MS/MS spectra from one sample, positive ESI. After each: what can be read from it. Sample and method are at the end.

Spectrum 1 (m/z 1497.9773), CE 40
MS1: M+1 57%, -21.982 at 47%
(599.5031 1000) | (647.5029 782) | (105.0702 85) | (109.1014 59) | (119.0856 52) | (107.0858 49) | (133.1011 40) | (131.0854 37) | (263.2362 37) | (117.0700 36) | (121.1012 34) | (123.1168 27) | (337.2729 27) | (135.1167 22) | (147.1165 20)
The ion is C85H143O17P2+. Much of the strong signal is not assigned to this ion. tR 14.9 min.

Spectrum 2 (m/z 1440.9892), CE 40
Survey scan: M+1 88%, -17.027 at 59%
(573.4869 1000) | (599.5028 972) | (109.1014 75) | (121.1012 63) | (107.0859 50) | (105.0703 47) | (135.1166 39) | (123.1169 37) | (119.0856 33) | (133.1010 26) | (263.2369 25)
Ion formula probably C79H144NO17P2+. Much of the strong signal is not assigned to this ion. tR 14.9 min.

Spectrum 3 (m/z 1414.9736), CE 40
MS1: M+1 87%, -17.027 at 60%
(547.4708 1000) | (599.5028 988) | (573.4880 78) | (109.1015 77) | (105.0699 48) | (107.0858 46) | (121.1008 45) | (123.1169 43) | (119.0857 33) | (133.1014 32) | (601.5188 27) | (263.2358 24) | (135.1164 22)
Ion formula probably C77H142NO17P2+. Much of the strong signal is not assigned to this ion. tR 14.9 min.

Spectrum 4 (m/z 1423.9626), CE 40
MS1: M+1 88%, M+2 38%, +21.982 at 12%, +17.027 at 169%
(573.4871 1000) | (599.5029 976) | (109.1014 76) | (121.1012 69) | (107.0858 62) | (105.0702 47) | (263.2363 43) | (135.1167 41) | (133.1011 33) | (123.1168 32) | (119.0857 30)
The ion is C79H141O17P2+. Much of the strong signal is not assigned to this ion. tR 14.9 min.

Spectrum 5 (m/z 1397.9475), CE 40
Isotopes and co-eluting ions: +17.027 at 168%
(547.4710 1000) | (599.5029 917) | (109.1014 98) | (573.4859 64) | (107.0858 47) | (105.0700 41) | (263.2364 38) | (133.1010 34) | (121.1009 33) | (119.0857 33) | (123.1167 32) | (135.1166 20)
The ion is C77H139O17P2+. Much of the strong signal is not assigned to this ion. tR 14.9 min.

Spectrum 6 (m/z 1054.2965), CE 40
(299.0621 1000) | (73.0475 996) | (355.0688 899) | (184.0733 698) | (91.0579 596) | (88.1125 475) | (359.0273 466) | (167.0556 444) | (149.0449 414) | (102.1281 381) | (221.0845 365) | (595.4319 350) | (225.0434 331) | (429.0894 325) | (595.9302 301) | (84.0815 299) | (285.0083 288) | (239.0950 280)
Low-mass fragments fit 102.1281 C6H16N+, 88.1125 C5H14N+, 84.0815 C5H10N+. Often a marker: 84.0815 (lysine or pipecolate immonium); isomers are possible. No confident formula. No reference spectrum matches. tR 14.9 min.

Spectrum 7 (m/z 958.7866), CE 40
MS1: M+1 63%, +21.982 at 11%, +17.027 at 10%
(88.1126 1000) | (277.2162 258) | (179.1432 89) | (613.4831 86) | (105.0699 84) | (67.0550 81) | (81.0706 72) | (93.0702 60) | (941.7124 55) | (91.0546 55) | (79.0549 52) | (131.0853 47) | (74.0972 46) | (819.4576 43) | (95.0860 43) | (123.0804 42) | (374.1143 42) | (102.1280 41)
Ion formula probably C62H104NO6+. Likely class: Glycerolipids. Estimated probability 0.77. tR 14.9 min.
Peaks:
67.0550 = C5H7+
79.0549 = C6H7+
81.0706 = C6H9+
91.0546 = C7H7+
93.0702 = C7H9+
95.0860 = C7H11+
105.0699 = C8H9+
123.0804 = C8H11O+
131.0853 = C10H11+
179.1432 = C12H19O+
277.2162 = C18H29O2+
613.4831 = C39H65O5+

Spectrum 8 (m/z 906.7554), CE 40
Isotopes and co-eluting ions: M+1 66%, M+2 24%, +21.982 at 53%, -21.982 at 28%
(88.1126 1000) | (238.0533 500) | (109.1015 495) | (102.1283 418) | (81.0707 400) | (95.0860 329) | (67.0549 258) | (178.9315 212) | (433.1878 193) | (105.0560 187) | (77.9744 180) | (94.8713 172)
Ion formula probably C58H100NO6+. A better scan would help confirm this. Estimated probability 0.79. tR 15.0 min.
Peaks:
67.0549 = C5H7+
81.0707 = C6H9+
95.0860 = C7H11+
105.0560 = C4H9O3+
109.1015 = C8H13+

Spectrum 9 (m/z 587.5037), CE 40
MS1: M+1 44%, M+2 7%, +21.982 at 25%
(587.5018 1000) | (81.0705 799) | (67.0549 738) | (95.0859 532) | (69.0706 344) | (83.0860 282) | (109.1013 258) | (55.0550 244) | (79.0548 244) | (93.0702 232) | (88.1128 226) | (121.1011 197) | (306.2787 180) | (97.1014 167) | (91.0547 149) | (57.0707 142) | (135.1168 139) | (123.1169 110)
Ion formula probably C38H67O4+. tR 15.0 min.
Peaks:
55.0550 = C4H7+
57.0707 = C4H9+
67.0549 = C5H7+
69.0706 = C5H9+
79.0548 = C6H7+
81.0705 = C6H9+
83.0860 = C6H11+
91.0547 = C7H7+
93.0702 = C7H9+
95.0859 = C7H11+
97.1014 = C7H13+
109.1013 = C8H13+
121.1011 = C9H13+
123.1169 = C9H15+
135.1168 = C10H15+
587.5018 = C38H67O4+ (precursor)

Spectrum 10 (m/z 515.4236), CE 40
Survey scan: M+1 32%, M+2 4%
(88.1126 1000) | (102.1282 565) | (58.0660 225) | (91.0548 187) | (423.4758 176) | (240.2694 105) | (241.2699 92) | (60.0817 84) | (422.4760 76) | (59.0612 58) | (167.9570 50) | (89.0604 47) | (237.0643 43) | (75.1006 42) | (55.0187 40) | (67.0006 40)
Low-mass fragments fit 102.1282 C6H16N+, 91.0548 C7H7+, 88.1126 C5H14N+, 60.0817 C3H10N+, 59.0612 C2H7N2+, 58.0660 C3H8N+. Often a marker: 91.0548 (benzyl or tropylium); isomers are possible. Candidate ion formulas, none certain: C29H59N2O3S+ 0.39. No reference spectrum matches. tR 15.0 min.

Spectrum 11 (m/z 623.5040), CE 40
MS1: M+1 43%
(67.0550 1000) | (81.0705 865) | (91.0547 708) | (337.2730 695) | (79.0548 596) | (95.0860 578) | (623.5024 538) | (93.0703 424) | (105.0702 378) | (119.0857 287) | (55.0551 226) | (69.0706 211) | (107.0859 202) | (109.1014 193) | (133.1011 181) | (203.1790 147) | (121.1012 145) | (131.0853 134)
Ion formula probably C41H67O4+. tR 15.0 min.
Peaks:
55.0551 = C4H7+
67.0550 = C5H7+
69.0706 = C5H9+
79.0548 = C6H7+
81.0705 = C6H9+
91.0547 = C7H7+
93.0703 = C7H9+
95.0860 = C7H11+
105.0702 = C8H9+
107.0859 = C8H11+
109.1014 = C8H13+
119.0857 = C9H11+
121.1012 = C9H13+
131.0853 = C10H11+
133.1011 = C10H13+
203.1790 = C15H23+
337.2730 = C21H37O3+
623.5024 = C41H67O4+ (precursor)

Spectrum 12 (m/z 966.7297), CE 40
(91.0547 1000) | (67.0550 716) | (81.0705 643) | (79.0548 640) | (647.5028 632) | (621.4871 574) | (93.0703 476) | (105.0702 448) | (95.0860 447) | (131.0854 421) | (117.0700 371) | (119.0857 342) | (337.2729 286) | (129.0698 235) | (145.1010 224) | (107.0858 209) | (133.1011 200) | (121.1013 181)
Low-mass fragments fit 145.1010 C11H13+, 133.1011 C10H13+, 131.0854 C10H11+, 129.0698 C10H9+, 121.1013 C9H13+, 119.0857 C9H11+, 117.0700 C9H9+, 107.0858 C8H11+, 105.0702 C8H9+, 95.0860 C7H11+, 93.0703 C7H9+, 91.0547 C7H7+, 81.0705 C6H9+, 79.0548 C6H7+, 67.0550 C5H7+. Often a marker: 91.0547 (benzyl or tropylium); isomers are possible. No confident formula. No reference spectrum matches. The spectrum may be mixed. tR 15.0 min.

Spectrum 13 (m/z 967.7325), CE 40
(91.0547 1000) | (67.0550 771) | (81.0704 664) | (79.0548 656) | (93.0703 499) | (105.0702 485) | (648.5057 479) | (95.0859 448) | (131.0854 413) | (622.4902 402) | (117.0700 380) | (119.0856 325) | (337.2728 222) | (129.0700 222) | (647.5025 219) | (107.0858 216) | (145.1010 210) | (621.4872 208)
Low-mass fragments fit 145.1010 C11H13+, 131.0854 C10H11+, 129.0700 C10H9+, 119.0856 C9H11+, 117.0700 C9H9+, 107.0858 C8H11+, 105.0702 C8H9+, 95.0859 C7H11+, 93.0703 C7H9+, 91.0547 C7H7+, 81.0704 C6H9+, 79.0548 C6H7+, 67.0550 C5H7+. Often a marker: 91.0547 (benzyl or tropylium); isomers are possible. No confident formula. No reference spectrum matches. The spectrum may be mixed. tR 15.0 min.

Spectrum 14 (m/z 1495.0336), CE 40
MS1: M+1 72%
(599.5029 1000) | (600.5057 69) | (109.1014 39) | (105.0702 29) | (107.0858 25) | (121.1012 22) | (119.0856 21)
Ion formula probably C83H148NO17P2+. What was isolated is the M+2 isotope of that ion. tR 15.0 min.

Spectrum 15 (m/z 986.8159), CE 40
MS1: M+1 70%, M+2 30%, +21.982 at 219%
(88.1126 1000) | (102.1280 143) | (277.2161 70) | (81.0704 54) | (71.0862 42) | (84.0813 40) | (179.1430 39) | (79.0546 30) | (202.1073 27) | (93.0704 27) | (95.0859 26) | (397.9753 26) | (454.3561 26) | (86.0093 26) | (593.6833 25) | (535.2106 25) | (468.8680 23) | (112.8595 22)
Ion formula probably C64H108NO6+. A better scan would help confirm this. Estimated probability 0.72. tR 15.0 min.
Peaks:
71.0862 = C5H11+
81.0704 = C6H9+
277.2161 = C18H29O2+

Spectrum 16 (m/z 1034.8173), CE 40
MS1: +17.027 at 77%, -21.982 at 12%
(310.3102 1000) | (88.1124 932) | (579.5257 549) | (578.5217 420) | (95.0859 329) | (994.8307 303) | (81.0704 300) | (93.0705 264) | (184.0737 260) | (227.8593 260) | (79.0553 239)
Low-mass fragments fit 95.0859 C7H11+, 93.0705 C7H9+, 88.1124 C5H14N+, 81.0704 C6H9+, 79.0553 C6H7+. No confident formula. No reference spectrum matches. tR 15.0 min.

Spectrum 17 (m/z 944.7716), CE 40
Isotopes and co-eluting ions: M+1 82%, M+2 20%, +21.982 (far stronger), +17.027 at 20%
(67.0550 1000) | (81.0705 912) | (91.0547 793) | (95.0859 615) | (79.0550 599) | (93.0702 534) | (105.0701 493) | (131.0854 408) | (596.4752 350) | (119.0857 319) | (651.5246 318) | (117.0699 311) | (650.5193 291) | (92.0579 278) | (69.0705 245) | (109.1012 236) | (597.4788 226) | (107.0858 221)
Low-mass fragments fit 131.0854 C10H11+, 119.0857 C9H11+, 117.0699 C9H9+, 109.1012 C8H13+, 107.0858 C8H11+, 105.0701 C8H9+, 95.0859 C7H11+, 93.0702 C7H9+, 91.0547 C7H7+, 81.0705 C6H9+, 79.0550 C6H7+, 69.0705 C5H9+, 67.0550 C5H7+. Often a marker: 91.0547 (benzyl or tropylium); isomers are possible. No confident formula. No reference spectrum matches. tR 15.0 min.

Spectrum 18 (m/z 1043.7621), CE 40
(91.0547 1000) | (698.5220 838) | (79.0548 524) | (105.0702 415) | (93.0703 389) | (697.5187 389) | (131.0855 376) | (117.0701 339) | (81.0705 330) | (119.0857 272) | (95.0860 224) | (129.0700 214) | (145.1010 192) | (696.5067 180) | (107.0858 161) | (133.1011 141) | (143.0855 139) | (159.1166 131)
Low-mass fragments fit 159.1166 C12H15+, 145.1010 C11H13+, 143.0855 C11H11+, 133.1011 C10H13+, 131.0855 C10H11+, 129.0700 C10H9+, 119.0857 C9H11+, 117.0701 C9H9+, 107.0858 C8H11+, 105.0702 C8H9+, 95.0860 C7H11+, 93.0703 C7H9+, 91.0547 C7H7+, 81.0705 C6H9+, 79.0548 C6H7+. Often a marker: 91.0547 (benzyl or tropylium); isomers are possible. No confident formula. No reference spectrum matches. The spectrum may be mixed. tR 15.0 min.

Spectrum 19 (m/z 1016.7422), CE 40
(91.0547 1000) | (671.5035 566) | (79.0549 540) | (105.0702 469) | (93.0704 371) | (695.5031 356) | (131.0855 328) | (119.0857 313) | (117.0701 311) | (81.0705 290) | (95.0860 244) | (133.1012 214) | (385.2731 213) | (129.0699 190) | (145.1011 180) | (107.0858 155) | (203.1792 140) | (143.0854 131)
Low-mass fragments fit 145.1011 C11H13+, 143.0854 C11H11+, 133.1012 C10H13+, 131.0855 C10H11+, 129.0699 C10H9+, 119.0857 C9H11+, 117.0701 C9H9+, 107.0858 C8H11+, 105.0702 C8H9+, 95.0860 C7H11+, 93.0704 C7H9+, 91.0547 C7H7+, 81.0705 C6H9+, 79.0549 C6H7+. Often a marker: 91.0547 (benzyl or tropylium); isomers are possible. No confident formula. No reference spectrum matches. The spectrum may be mixed. tR 15.0 min.

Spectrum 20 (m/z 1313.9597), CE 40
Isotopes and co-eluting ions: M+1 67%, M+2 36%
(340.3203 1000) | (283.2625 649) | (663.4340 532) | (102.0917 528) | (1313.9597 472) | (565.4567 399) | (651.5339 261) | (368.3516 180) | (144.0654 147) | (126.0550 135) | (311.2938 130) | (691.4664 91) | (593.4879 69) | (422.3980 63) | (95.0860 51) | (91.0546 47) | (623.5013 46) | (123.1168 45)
Low-mass fragments fit 144.0654 C6H10NO3+, 95.0860 C7H11+. No confident formula. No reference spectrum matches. tR 15.0 min.

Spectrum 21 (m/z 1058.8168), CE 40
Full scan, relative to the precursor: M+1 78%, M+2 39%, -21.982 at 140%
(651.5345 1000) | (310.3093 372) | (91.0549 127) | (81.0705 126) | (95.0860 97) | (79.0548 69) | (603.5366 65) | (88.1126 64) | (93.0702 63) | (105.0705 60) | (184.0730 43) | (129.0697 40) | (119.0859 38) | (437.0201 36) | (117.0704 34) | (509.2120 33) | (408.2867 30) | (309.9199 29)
Low-mass fragments fit 105.0705 C8H9+, 95.0860 C7H11+, 93.0702 C7H9+, 91.0549 C7H7+, 88.1126 C5H14N+, 81.0705 C6H9+, 79.0548 C6H7+. No confident formula. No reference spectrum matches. tR 15.0 min.

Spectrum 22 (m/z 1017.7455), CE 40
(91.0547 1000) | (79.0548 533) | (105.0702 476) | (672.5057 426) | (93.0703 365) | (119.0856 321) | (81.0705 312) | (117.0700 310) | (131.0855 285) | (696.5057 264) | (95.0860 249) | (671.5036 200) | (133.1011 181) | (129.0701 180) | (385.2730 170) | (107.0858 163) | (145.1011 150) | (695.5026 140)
Low-mass fragments fit 145.1011 C11H13+, 133.1011 C10H13+, 131.0855 C10H11+, 129.0701 C10H9+, 119.0856 C9H11+, 117.0700 C9H9+, 107.0858 C8H11+, 105.0702 C8H9+, 95.0860 C7H11+, 93.0703 C7H9+, 91.0547 C7H7+, 81.0705 C6H9+, 79.0548 C6H7+. Often a marker: 91.0547 (benzyl or tropylium); isomers are possible. No confident formula. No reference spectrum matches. The spectrum may be mixed. tR 15.0 min.

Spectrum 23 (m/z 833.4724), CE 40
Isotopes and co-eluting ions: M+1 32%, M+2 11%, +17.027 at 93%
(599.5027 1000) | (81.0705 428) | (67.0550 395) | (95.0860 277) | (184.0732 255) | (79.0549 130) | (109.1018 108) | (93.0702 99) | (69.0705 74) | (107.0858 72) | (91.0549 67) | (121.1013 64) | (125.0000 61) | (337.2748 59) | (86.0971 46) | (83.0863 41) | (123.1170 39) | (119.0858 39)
Low-mass fragments fit 121.1013 C9H13+, 109.1018 C8H13+, 107.0858 C8H11+, 95.0860 C7H11+, 93.0702 C7H9+, 91.0549 C7H7+, 81.0705 C6H9+, 79.0549 C6H7+, 69.0705 C5H9+, 67.0550 C5H7+. No confident formula. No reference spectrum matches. tR 15.0 min.

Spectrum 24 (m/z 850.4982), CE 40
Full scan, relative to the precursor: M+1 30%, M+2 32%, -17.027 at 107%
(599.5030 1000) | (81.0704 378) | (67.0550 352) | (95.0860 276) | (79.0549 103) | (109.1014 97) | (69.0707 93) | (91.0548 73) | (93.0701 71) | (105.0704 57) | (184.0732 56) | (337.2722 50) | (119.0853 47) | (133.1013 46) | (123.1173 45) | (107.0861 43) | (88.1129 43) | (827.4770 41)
Low-mass fragments fit 109.1014 C8H13+, 105.0704 C8H9+, 95.0860 C7H11+, 93.0701 C7H9+, 91.0548 C7H7+, 81.0704 C6H9+, 79.0549 C6H7+, 69.0707 C5H9+, 67.0550 C5H7+. No confident formula. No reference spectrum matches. tR 15.0 min.

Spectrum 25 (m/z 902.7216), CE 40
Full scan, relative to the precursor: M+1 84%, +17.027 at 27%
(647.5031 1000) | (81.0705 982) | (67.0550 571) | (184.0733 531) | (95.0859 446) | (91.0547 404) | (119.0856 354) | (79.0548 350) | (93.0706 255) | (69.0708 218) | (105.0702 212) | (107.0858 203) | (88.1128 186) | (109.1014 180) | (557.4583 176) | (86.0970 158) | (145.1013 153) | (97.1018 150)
Low-mass fragments fit 145.1013 C11H13+, 119.0856 C9H11+, 109.1014 C8H13+, 107.0858 C8H11+, 105.0702 C8H9+, 97.1018 C7H13+, 95.0859 C7H11+, 93.0706 C7H9+, 91.0547 C7H7+, 88.1128 C5H14N+, 86.0970 C5H12N+, 81.0705 C6H9+, 79.0548 C6H7+, 69.0708 C5H9+, 67.0550 C5H7+. Often a marker: 91.0547 (benzyl or tropylium); isomers are possible. No confident formula. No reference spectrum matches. tR 15.0 min.

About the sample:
Species: Mus musculus
MS platform: Thermo Q Exactive Plus Orbitrap
Genotype: Fgf21 floxed control (wild type)
Time: 3 days post-surgery
Material: heart
Method: positive ion mode, reversed phase C18
Treatment: sham surgery (control)
Run details: sample source: Heart
Title: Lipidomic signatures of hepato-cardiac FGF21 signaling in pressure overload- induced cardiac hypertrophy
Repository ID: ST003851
